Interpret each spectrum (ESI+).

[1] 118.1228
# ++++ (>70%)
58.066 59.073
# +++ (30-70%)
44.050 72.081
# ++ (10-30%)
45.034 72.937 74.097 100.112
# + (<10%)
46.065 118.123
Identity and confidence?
Likely N,N-Diethylethanolamine, CCN(CC)CCO (C6H15NO, [M+H]+). Class: Organonitrogen compounds.
Peak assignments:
- 44.050 = C2H6N+ loss of C4H10O
- 45.034 = C2H5O+ loss of C4H11N
- 46.065 = C2H8N+ loss of C4H8O
- 58.066 = C3H8N+ loss of C3H8O
- 72.081 = C4H10N+ loss of C2H6O
- 74.097 = C4H12N+ loss of C2H4O
- 100.112 = C6H14N+ loss of H2O
- 118.123 = C6H16NO+ precursor
Chance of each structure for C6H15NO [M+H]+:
- N,N-Diethylethanolamine, CCN(CC)CCO 0.80
- not listed 0.20

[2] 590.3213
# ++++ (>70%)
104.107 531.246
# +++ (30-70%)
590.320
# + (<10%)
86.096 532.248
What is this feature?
A weak lead: LPC 22:6, C30H50NO7P, [M+Na]+.
Peak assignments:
- 86.096 = C5H12N+
- 104.107 = C5H14NO+
- 531.246 = C27H41NaO7P+ loss of C3H9N
- 590.320 = C30H50NNaO7P+ precursor

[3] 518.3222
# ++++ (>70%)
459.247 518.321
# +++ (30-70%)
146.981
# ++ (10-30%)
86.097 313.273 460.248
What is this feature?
Likely the lipid LPC 16:0 (C24H50NO7P, [M+Na]+).
Peak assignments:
- 86.097 = C5H12N+
- 146.981 = C2H5NaO4P+
- 313.273 = C19H37O3+
- 459.247 = C21H41NaO7P+ loss of C3H9N
- 518.321 = C24H50NNaO7P+ precursor

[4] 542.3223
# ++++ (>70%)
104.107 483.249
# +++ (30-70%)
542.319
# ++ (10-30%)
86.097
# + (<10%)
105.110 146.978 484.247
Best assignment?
C26H50NNaO7P+; most likely C26H50NO7P as [M+Na]+. No structure assigned. Class: Glycerophospholipids.
Peak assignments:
- 86.097 = C5H12N+
- 104.107 = C5H14NO+
- 483.249 = C23H41NaO7P+ loss of C3H9N
- 542.319 = C26H50NNaO7P+ precursor

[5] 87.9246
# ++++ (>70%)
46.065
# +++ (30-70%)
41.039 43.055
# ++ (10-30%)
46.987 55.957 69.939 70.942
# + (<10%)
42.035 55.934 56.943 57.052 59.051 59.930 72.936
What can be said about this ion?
No formula scored well. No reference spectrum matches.

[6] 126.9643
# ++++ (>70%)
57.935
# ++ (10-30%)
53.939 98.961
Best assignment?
Likely inorganic or metal-containing ion.

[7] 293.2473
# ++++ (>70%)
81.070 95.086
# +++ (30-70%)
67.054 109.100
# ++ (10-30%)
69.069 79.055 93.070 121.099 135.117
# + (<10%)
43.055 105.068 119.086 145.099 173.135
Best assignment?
A weak lead: FA 18:3 methyl ester, C19H32O2, [M+H]+.
Peak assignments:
- 43.055 = C3H7+
- 67.054 = C5H7+
- 69.069 = C5H9+
- 79.055 = C6H7+
- 81.070 = C6H9+
- 93.070 = C7H9+
- 95.086 = C7H11+
- 109.100 = C8H13+
- 119.086 = C9H11+
- 135.117 = C10H15+

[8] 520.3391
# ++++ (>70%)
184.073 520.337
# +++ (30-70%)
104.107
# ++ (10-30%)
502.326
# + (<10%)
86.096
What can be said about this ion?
A weak lead: LPC 18:2, C26H50NO7P, [M+H]+.
Peak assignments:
- 86.096 = C5H12N+
- 104.107 = C5H14NO+
- 184.073 = C5H15NO4P+
- 502.326 = C26H49NO6P+ loss of H2O
- 520.337 = C26H51NO7P+ precursor

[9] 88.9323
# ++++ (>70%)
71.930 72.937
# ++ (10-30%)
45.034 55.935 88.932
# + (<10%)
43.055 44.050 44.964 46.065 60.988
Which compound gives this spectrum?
Likely inorganic or metal-containing ion.

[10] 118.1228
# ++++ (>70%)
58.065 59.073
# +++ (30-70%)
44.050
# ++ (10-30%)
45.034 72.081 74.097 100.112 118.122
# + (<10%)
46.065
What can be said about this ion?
Likely N,N-Diethylethanolamine, CCN(CC)CCO (C6H15NO, [M+H]+). Class: Organonitrogen compounds.
Peak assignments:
- 44.050 = C2H6N+ loss of C4H10O
- 45.034 = C2H5O+ loss of C4H11N
- 46.065 = C2H8N+ loss of C4H8O
- 58.065 = C3H8N+ loss of C3H8O
- 72.081 = C4H10N+ loss of C2H6O
- 74.097 = C4H12N+ loss of C2H4O
- 100.112 = C6H14N+ loss of H2O
- 118.122 = C6H16NO+ precursor
Chance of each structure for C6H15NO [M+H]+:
- N,N-Diethylethanolamine, CCN(CC)CCO 0.80
- not listed 0.20

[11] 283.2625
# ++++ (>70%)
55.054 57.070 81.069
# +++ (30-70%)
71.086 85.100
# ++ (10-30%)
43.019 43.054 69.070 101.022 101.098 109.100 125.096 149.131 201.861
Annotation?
A weak lead: FA 18:1, C18H34O2, [M+H]+.
Peak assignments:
- 43.054 = C3H7+
- 55.054 = C4H7+
- 57.070 = C4H9+
- 69.070 = C5H9+
- 71.086 = C5H11+
- 81.069 = C6H9+
- 85.100 = C6H13+
- 125.096 = C8H13O+

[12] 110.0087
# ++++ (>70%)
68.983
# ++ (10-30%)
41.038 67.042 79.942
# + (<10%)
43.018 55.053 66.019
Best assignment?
Likely inorganic or metal-containing ion.

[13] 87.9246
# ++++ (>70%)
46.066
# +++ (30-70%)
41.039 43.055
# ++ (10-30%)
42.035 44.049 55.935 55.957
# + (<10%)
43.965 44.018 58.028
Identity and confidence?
No formula scored well. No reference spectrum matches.

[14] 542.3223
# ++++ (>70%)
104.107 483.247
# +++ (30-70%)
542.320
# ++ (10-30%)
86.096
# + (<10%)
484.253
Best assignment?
C26H50NNaO7P+; most likely C26H50NO7P as [M+Na]+. No structure assigned. Class: Glycerophospholipids.
Peak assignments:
- 86.096 = C5H12N+
- 104.107 = C5H14NO+
- 483.247 = C23H41NaO7P+ loss of C3H9N
- 542.320 = C26H50NNaO7P+ precursor

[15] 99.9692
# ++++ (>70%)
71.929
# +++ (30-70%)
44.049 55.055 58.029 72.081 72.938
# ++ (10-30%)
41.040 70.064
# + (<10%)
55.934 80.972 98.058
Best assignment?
No formula scored well. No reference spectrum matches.

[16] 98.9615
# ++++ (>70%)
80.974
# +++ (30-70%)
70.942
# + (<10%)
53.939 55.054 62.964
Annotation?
Likely inorganic or metal-containing ion.

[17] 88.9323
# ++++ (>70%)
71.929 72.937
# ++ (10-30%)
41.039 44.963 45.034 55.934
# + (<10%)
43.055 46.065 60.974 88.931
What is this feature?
Likely inorganic or metal-containing ion.

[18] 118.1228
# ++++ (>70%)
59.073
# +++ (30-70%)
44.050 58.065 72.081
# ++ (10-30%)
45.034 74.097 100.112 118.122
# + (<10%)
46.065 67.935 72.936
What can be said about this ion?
Likely N,N-Diethylethanolamine, CCN(CC)CCO (C6H15NO, [M+H]+). Class: Organonitrogen compounds.
Peak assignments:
- 44.050 = C2H6N+ loss of C4H10O
- 45.034 = C2H5O+ loss of C4H11N
- 46.065 = C2H8N+ loss of C4H8O
- 58.065 = C3H8N+ loss of C3H8O
- 72.081 = C4H10N+ loss of C2H6O
- 74.097 = C4H12N+ loss of C2H4O
- 100.112 = C6H14N+ loss of H2O
- 118.122 = C6H16NO+ precursor
Chance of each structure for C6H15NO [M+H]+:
- N,N-Diethylethanolamine, CCN(CC)CCO 0.80
- not listed 0.20

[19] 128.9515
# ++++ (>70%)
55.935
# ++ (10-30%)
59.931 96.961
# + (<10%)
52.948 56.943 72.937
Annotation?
Likely inorganic or metal-containing ion.

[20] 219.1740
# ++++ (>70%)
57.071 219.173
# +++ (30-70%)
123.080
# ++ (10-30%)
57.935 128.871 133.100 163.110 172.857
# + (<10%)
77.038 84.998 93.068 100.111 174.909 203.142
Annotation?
C15H23O+; most likely C15H22O as [M+H]+. No structure assigned.
Peak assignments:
- 57.071 = C4H9+
- 77.038 = C6H5+
- 123.080 = C8H11O+ loss of C7H12
- 133.100 = C10H13+ loss of C5H10O
- 203.142 = C14H19O+ loss of CH4
- 219.173 = C15H23O+ precursor

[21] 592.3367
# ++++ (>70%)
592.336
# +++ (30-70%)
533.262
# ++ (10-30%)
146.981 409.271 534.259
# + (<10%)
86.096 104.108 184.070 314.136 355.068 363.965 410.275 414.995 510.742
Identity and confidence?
Likely the lipid LPC 22:5 (C30H52NO7P, [M+Na]+).
Peak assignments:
- 86.096 = C5H12N+
- 146.981 = C2H5NaO4P+
- 533.262 = C27H43NaO7P+ loss of C3H9N
- 534.259 = C26H42NNaO7P+ loss of C4H10
- 592.336 = C30H52NNaO7P+ precursor

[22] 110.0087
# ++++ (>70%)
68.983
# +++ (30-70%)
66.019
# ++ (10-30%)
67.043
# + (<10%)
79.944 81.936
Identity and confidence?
Likely inorganic or metal-containing ion.

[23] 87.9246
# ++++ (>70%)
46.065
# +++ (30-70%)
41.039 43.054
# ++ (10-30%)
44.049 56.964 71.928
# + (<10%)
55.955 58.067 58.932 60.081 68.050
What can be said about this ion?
No formula scored well. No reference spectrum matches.

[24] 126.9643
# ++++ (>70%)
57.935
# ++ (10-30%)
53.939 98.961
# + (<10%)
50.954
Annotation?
Likely inorganic or metal-containing ion.

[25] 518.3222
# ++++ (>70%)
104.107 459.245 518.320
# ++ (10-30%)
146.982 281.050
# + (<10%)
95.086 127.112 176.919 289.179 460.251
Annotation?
A weak lead: LPC 16:0, C24H50NO7P, [M+Na]+.
Peak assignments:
- 95.086 = C7H11+
- 104.107 = C5H14NO+
- 127.112 = C8H15O+
- 146.982 = C2H5NaO4P+
- 459.245 = C21H41NaO7P+ loss of C3H9N
- 518.320 = C24H50NNaO7P+ precursor

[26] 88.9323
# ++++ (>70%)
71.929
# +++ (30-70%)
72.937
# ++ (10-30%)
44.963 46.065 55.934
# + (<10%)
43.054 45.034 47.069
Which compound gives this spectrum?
Likely inorganic or metal-containing ion.

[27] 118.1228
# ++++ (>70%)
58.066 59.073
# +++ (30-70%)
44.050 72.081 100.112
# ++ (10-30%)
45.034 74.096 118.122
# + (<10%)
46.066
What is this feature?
Likely N,N-Diethylethanolamine, CCN(CC)CCO (C6H15NO, [M+H]+). Class: Organonitrogen compounds.
Peak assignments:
- 44.050 = C2H6N+ loss of C4H10O
- 45.034 = C2H5O+ loss of C4H11N
- 46.066 = C2H8N+ loss of C4H8O
- 58.066 = C3H8N+ loss of C3H8O
- 72.081 = C4H10N+ loss of C2H6O
- 74.096 = C4H12N+ loss of C2H4O
- 100.112 = C6H14N+ loss of H2O
- 118.122 = C6H16NO+ precursor
Chance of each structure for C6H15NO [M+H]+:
- N,N-Diethylethanolamine, CCN(CC)CCO 0.80
- not listed 0.20

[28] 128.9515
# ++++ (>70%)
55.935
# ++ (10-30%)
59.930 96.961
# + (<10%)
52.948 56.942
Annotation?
Likely inorganic or metal-containing ion.

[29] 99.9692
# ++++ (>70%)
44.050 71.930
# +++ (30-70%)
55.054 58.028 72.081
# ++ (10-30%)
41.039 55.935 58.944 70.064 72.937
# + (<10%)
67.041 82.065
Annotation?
No formula scored well. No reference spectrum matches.

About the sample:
Organism or sample type: Homo sapiens
MS platform: 6545 Q-TOF LC/MS
Data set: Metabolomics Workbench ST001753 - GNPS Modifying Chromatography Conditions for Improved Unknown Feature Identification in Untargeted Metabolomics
Keywords: GNPS
